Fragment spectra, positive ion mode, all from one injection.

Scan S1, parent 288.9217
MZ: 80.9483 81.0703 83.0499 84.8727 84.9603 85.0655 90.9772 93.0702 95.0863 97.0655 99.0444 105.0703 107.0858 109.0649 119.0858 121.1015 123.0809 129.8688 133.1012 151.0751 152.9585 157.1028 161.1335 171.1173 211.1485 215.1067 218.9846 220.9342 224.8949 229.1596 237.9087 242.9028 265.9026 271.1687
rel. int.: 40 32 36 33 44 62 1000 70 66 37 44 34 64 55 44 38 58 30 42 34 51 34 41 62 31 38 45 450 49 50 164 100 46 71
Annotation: Likely inorganic or metal-containing ion. A better scan would help confirm this. Estimated probability 0.73. RT = 30 s

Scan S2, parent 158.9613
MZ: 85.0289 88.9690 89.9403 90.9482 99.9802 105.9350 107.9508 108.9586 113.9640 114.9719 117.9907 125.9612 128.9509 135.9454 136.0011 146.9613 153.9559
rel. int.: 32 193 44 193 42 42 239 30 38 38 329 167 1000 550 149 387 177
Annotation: Likely inorganic or metal-containing ion. Estimated probability 0.80. RT = 30 s

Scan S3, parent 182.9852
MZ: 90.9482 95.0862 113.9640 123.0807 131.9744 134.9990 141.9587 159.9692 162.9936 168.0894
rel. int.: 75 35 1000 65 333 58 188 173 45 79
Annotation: Likely inorganic or metal-containing ion. A better scan would help confirm this. Estimated probability 0.78. RT = 31 s

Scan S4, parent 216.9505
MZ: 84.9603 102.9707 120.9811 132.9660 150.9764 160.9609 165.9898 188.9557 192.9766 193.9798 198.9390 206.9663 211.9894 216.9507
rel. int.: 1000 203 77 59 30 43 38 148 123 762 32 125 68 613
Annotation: Likely inorganic or metal-containing ion. Estimated probability 0.80. RT = 32 s

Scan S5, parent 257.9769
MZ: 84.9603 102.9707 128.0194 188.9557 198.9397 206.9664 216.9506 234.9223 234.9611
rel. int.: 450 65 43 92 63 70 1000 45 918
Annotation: Likely inorganic or metal-containing ion. Estimated probability 0.80. RT = 32 s

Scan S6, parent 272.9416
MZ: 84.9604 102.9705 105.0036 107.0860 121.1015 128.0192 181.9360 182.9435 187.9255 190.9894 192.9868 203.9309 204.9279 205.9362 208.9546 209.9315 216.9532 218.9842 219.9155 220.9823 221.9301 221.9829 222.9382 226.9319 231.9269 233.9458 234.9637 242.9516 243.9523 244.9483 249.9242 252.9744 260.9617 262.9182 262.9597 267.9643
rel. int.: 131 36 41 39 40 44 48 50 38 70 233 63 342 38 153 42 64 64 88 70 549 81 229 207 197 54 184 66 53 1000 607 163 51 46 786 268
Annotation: Likely inorganic or metal-containing ion. Estimated probability 0.80. RT = 32 s

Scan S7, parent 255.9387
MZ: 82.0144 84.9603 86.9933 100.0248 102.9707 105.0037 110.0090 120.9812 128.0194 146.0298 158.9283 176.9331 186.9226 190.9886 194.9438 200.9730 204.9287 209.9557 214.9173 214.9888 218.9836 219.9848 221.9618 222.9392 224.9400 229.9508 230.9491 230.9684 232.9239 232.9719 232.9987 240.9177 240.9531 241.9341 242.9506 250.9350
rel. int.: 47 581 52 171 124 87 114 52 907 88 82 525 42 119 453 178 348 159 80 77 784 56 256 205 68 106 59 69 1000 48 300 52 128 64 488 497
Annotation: Likely inorganic or metal-containing ion. Estimated probability 0.80. RT = 33 s

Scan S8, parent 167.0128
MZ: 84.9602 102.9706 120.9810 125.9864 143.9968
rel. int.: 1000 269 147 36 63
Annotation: Likely inorganic or metal-containing ion. Estimated probability 0.80. RT = 33 s

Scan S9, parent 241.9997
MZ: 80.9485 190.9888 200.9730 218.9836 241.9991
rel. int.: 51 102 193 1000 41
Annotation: Likely inorganic or metal-containing ion. Estimated probability 0.80. RT = 34 s

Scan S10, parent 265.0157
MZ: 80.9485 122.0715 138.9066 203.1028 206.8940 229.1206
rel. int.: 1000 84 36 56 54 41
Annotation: Likely inorganic or metal-containing ion. Estimated probability 0.80. RT = 35 s

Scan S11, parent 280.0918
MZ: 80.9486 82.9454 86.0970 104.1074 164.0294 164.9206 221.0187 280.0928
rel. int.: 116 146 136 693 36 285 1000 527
annotation: - - [C5H12N+] [C5H14NO+ choline] - - [C5H11NaO6P+ (C3H9N lost)] [C8H20NNaO6P+ precursor]
Annotation: [M+Na]+ of C8H20NO6P, probably Glycero-3-phosphocholine, C[N+](C)(C)CCOP(=O)([O-])OCC(O)CO. Likely class: Glycerophospholipids. Estimated probability 0.85. RT = 35 s.
Chance of each structure for C8H20NO6P [M+Na]+: Glycero-3-phosphocholine, C[N+](C)(C)CCOP(=O)([O-])OCC(O)CO 85% | beta-glycerylphosphocholine, C[N+](C)(C)CCOP(=O)([O-])OC(CO)CO 3% | other 12%

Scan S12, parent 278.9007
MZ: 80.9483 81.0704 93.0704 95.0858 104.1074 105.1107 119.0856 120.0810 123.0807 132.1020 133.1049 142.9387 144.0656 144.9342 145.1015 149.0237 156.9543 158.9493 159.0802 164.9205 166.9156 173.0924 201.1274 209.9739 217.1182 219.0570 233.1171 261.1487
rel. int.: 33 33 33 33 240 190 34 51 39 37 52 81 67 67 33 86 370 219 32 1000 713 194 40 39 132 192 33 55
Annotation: Likely inorganic or metal-containing ion. A better scan would help confirm this. Estimated probability 0.78. RT = 36 s

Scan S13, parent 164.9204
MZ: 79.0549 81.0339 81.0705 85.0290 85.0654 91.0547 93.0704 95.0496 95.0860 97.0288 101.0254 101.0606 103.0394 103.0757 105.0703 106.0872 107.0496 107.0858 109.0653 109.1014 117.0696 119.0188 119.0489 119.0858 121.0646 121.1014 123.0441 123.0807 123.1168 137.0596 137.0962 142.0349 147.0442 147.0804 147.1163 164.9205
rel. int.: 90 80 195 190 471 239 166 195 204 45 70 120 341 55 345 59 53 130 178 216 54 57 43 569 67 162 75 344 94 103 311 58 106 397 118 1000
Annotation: No confident formula. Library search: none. RT = 37 s

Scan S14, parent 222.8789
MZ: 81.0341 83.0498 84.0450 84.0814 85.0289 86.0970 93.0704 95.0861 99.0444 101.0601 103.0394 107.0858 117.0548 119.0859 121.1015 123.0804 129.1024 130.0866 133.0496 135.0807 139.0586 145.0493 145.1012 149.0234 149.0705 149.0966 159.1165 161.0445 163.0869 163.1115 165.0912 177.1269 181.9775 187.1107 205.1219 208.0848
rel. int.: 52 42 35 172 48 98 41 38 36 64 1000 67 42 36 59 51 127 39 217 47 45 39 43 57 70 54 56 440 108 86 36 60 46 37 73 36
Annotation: No confident formula. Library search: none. RT = 37 s

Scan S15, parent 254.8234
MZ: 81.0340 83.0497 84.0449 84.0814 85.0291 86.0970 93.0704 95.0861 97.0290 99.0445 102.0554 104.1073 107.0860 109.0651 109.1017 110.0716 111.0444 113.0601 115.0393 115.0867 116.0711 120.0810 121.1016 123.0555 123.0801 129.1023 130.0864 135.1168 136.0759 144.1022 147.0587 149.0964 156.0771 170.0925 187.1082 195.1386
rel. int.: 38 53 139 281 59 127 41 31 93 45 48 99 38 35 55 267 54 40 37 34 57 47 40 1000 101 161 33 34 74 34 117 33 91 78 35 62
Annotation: Likely inorganic or metal-containing ion. A better scan would help confirm this. Estimated probability 0.78. RT = 38 s

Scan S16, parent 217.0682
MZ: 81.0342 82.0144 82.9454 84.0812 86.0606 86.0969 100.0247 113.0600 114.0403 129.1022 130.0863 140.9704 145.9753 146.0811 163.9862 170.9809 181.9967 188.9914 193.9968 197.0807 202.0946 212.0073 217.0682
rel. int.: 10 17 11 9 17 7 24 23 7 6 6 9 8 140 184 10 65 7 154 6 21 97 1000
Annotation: Best ion formula, uncertain: C7H14NaO6+. A better scan would help confirm this. RT = 38 s

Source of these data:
Source given for the study: environmental samples
Mass spectrometer: Q Exactive
Extract: PPL solid-phase extraction
Material: seawater dissolved organic matter
Dataset: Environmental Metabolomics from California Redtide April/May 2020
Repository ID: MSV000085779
